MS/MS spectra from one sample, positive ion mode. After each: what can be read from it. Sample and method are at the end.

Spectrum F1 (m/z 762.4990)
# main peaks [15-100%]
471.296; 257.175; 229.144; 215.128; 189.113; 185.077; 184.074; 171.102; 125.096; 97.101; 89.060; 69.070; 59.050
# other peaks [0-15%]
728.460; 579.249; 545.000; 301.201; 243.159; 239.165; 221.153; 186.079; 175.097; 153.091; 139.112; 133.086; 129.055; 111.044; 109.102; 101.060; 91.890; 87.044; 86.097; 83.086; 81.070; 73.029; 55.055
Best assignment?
Fragments with one fitting formula: 171.102 C9H15O3+, 153.091 C9H13O2+, 139.112 C9H15O+, 133.086 C6H13O3+, 129.055 C6H9O3+, 125.096 C8H13O+, 111.044 C6H7O2+, 109.102 C8H13+, 101.060 C5H9O2+, 97.101 C7H13+, 89.060 C4H9O2+, 87.044 C4H7O2+, 86.097 C5H12N+, 83.086 C6H11+, 81.070 C6H9+, 73.029 C3H5O2+, 69.070 C5H9+, 59.050 C3H7O+, 55.055 C4H7+. Often a marker: 89.060 (polyethylene glycol unit); isomers are possible. RT = 6.1 min

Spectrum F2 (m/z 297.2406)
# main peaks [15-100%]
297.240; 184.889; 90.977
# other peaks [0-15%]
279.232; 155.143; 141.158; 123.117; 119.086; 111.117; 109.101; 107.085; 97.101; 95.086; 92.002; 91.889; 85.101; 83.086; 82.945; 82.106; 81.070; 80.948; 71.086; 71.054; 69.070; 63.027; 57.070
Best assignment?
The ion is C16H34NaO3+. This ion alone may not settle the call. RT = 6.1 min

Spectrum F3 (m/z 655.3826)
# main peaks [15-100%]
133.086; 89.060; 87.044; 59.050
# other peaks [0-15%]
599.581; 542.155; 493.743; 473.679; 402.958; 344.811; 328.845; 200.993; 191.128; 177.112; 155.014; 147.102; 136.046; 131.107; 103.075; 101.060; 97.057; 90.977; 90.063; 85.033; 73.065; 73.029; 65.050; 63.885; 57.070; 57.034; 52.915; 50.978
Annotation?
Ion C33H60KO10+, likely [M+K]+ of C33H60O10; structure open. This ion alone may not settle the call. RT = 6.1 min.
Fragment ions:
191.128 C9H19O4+
177.112 C8H17O4+
147.102 C7H15O3+
133.086 C6H13O3+
103.075 C5H11O2+
101.060 C5H9O2+
89.060 C4H9O2+
87.044 C4H7O2+
73.065 C4H9O+
73.029 C3H5O2+
59.050 C3H7O+
57.070 C4H9+

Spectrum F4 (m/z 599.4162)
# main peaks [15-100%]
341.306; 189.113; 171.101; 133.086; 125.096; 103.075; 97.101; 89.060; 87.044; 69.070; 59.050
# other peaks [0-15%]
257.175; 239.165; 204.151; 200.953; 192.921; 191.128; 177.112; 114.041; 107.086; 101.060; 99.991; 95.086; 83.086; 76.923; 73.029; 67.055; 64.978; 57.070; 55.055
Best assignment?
Ion formula probably C33H59O9+. RT = 6.0 min.
Fragment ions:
341.306 C21H41O3+
257.175 C14H25O4+
239.165 C14H23O3+
191.128 C9H19O4+
189.113 C9H17O4+
171.101 C9H15O3+
125.096 C8H13O+
107.086 C8H11+
103.075 C5H11O2+
101.060 C5H9O2+
97.101 C7H13+
95.086 C7H11+
87.044 C4H7O2+
83.086 C6H11+
73.029 C3H5O2+
69.070 C5H9+
67.055 C5H7+
59.050 C3H7O+
57.070 C4H9+
55.055 C4H7+

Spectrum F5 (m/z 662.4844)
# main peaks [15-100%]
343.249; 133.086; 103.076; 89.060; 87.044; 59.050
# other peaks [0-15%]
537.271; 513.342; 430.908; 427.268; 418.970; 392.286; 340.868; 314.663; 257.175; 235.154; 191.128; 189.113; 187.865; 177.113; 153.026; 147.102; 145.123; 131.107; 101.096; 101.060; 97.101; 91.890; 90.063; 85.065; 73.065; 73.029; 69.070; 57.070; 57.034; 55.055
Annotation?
Candidate ion formulas, none certain: C35H68NO10+ (86% of fragment height). If C35H68NO10+: assigned ions: 343.249 C19H35O5+, 257.175 C14H25O4+, 235.154 C11H23O5+, 191.128 C9H19O4+, 189.113 C9H17O4+, 147.102 C7H15O3+, 145.123 C8H17O2+, 131.107 C7H15O2+, 103.076 C5H11O2+, 101.096 C6H13O+, 101.060 C5H9O2+, 97.101 C7H13+, 87.044 C4H7O2+, 85.065 C5H9O+, 73.065 C4H9O+, 73.029 C3H5O2+, 69.070 C5H9+, 59.050 C3H7O+, 57.070 C4H9+, 57.034 C3H5O+, 55.055 C4H7+. RT = 6.1 min

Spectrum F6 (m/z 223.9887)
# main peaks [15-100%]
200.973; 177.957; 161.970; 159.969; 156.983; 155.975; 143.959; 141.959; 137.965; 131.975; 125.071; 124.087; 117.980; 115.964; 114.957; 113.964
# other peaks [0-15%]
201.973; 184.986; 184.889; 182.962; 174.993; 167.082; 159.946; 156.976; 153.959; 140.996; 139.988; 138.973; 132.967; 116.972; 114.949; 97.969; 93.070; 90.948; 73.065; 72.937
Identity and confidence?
Reads as inorganic or metal-containing ion. RT = 6.1 min

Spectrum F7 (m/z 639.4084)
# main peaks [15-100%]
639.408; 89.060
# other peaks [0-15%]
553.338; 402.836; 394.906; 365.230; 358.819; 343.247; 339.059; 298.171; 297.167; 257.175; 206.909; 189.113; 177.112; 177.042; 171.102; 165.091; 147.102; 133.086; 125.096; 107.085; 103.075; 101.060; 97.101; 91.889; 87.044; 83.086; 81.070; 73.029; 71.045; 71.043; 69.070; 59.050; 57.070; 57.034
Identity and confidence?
Ion formula probably C33H60NaO10+. RT = 6.1 min.
Fragment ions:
639.408 C33H60NaO10+ (precursor)
365.230 C19H34NaO5+
297.167 C14H26NaO5+
257.175 C14H25O4+
189.113 C9H17O4+
177.112 C8H17O4+
171.102 C9H15O3+
165.091 C10H13O2+
147.102 C7H15O3+
133.086 C6H13O3+
125.096 C8H13O+
107.085 C8H11+
103.075 C5H11O2+
101.060 C5H9O2+
97.101 C7H13+
89.060 C4H9O2+
87.044 C4H7O2+
83.086 C6H11+
81.070 C6H9+
73.029 C3H5O2+
69.070 C5H9+
59.050 C3H7O+
57.070 C4H9+
57.034 C3H5O+

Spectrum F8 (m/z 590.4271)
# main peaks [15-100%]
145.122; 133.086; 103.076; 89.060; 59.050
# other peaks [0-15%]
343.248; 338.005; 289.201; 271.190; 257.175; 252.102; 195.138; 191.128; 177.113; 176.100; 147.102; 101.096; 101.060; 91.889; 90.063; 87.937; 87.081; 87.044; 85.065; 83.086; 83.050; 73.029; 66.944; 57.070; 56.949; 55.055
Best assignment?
Ion C31H60NO9+, likely [M+NH4]+ of C31H56O9; structure open. RT = 6.1 min.
Ranked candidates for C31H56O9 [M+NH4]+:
CCCCCCCCCc1ccc(OCCOCCOCCOCCOCCOCCOCCOCCO)cc1 0.39
none of these 0.61
Fragment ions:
343.248 C19H35O5+
289.201 C15H29O5+
271.190 C15H27O4+
257.175 C14H25O4+
252.102 C16H14NO2+
195.138 C12H19O2+
191.128 C9H19O4+
147.102 C7H15O3+
145.122 C8H17O2+
103.076 C5H11O2+
101.096 C6H13O+
101.060 C5H9O2+
87.081 C5H11O+
87.044 C4H7O2+
85.065 C5H9O+
83.086 C6H11+
83.050 C5H7O+
73.029 C3H5O2+
59.050 C3H7O+
57.070 C4H9+
55.055 C4H7+

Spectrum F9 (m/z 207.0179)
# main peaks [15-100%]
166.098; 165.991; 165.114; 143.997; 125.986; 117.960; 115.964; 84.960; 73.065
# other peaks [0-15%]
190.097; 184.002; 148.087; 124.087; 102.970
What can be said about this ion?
Reads as inorganic or metal-containing ion. RT = 6.1 min

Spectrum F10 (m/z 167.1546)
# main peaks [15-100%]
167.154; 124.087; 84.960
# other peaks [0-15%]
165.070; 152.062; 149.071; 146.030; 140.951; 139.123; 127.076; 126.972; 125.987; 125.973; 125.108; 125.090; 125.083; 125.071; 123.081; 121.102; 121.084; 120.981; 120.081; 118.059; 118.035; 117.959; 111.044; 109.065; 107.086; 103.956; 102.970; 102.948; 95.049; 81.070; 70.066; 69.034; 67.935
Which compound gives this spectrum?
Ion formula probably C10H19N2+. This spectrum alone may not be enough to confirm it. Some main peaks are unassigned, so the spectrum may be mixed. RT = 6.1 min

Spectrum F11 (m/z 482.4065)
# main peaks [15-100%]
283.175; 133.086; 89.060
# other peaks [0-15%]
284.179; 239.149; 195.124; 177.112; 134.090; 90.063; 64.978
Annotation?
Ion C25H56NO7+, likely [M+NH4]+ of C25H52O7; structure open. Likely class: Organooxygen compounds. RT = 6.2 min.
Ranked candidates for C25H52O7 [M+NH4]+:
CCCCCCCCCCCCCOCCOCCOCCOCCOCCOCCO 0.27
CCCCCCCCCCCC(C)OCCOCCOCCOCCOCCOCCO (in silico) 0.08
none of these 0.65
Fragment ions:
283.175 C12H27O7+
195.124 C8H19O5+

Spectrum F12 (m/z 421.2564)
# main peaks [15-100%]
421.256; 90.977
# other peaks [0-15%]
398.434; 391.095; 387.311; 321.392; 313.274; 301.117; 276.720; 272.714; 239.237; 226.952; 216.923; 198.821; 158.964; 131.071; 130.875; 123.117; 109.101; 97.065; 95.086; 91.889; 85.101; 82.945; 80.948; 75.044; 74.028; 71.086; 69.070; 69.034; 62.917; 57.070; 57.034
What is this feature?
The ion is C22H38NaO6+. This ion alone may not settle the call. RT = 6.2 min

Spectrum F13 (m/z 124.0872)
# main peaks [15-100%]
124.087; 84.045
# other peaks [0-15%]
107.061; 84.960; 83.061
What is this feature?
Ion formula probably C6H10N3+. RT = 6.0 min

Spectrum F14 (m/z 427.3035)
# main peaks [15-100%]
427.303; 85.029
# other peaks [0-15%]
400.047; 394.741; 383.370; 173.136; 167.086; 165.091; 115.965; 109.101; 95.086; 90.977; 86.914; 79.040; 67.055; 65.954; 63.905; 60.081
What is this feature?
Tentatively [3-(2,3-dihydroxypropoxy)-2-hydroxypropyl] hexadecanoate, CCCCCCCCCCCCCCCC(=O)OCC(O)COCC(O)CO or a related isomer (C22H44O6, [M+Na]+). Likely class: Glycerolipids. This ion alone may not settle the call. RT = 6.2 min.
Fragment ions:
427.303 C22H44NaO6+ (precursor)
165.091 C10H13O2+
109.101 C8H13+
95.086 C7H11+
85.029 C4H5O2+
79.040 C2H7O3+
67.055 C5H7+

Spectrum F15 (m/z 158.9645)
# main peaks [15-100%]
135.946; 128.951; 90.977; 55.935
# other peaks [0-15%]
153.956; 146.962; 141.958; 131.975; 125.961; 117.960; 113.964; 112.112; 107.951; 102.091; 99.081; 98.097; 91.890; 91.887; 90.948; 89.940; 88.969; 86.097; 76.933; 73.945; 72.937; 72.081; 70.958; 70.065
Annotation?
Reads as inorganic or metal-containing ion. RT = 6.1 min

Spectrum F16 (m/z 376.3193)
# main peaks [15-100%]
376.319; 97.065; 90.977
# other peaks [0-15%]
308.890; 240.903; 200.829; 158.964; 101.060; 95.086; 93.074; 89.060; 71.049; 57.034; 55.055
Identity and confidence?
Fragments with one fitting formula: 101.060 C5H9O2+, 97.065 C6H9O+, 95.086 C7H11+, 89.060 C4H9O2+, 71.049 C4H7O+, 57.034 C3H5O+, 55.055 C4H7+. RT = 6.2 min

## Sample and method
Organism or sample type: Homo sapiens
Instrument: Q Exactive
Study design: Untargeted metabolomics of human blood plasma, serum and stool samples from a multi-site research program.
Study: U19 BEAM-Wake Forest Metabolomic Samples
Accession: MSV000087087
